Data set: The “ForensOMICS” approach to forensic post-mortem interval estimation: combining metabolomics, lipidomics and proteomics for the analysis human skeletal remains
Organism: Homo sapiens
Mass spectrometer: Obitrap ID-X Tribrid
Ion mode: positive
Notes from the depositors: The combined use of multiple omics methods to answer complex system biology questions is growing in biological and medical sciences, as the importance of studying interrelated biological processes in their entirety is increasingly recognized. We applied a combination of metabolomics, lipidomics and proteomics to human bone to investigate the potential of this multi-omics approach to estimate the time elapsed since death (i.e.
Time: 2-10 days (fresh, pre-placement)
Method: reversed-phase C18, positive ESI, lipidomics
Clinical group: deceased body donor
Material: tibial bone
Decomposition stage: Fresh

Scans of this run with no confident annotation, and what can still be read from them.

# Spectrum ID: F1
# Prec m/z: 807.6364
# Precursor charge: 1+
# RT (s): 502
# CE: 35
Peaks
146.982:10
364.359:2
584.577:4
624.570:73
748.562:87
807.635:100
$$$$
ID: A weak lead: SM 40:2;O2, C45H89N2O6P, [M+Na]+.
Peaks: 146.982 C2H5NaO4P+; 584.577 C40H74NO+; 748.562 C42H80NNaO6P+ (C3H9N lost); 807.635 precursor

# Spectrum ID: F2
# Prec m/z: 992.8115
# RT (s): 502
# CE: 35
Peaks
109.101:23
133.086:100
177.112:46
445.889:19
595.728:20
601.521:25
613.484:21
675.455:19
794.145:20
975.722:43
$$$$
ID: By mass alone: 109.101 C8H13+.

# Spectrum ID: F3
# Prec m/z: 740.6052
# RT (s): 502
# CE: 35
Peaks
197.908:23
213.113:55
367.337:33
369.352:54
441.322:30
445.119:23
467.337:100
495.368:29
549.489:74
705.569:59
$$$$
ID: Ion formula probably C43H82NO8+. The spectrum may be mixed.
Peaks: 213.113 C11H17O4+; 367.337 C27H43+; 369.352 C27H45+; 441.322 C25H45O6+; 467.337 C27H47O6+; 495.368 C29H51O6+; 549.489 C35H65O4+; 705.569 C43H77O7+ (H2O + NH3 lost)

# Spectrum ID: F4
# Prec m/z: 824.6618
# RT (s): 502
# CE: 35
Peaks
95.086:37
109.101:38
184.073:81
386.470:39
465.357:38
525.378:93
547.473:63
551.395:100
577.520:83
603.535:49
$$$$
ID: By mass alone: 109.101 C8H13+, 95.086 C7H11+.

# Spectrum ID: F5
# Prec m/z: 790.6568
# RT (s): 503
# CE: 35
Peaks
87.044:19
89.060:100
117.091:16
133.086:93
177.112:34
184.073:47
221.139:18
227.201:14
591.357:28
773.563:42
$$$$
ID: By mass alone: 117.091 C6H13O2+, 89.060 C4H9O2+, 87.044 C4H7O2+. Possible markers: 89.060 (polyethylene glycol unit). The spectrum may be mixed.

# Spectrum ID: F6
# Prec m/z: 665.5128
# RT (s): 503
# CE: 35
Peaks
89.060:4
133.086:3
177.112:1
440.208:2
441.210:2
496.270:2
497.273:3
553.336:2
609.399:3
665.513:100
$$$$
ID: The ion is C41H70NaO5+. Another ion of the same compound would help confirm this.

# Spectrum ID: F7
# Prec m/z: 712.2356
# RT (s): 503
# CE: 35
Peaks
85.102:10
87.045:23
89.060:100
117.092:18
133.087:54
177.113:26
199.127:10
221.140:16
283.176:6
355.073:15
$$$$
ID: By mass alone: 89.060 C4H9O2+, 85.102 C6H13+. Possible markers: 89.060 (polyethylene glycol unit). The spectrum may be mixed.

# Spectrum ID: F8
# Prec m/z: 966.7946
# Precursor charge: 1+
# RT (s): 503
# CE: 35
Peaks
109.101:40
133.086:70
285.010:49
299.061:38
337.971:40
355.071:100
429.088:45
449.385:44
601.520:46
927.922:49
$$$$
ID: By mass alone: 109.101 C8H13+.
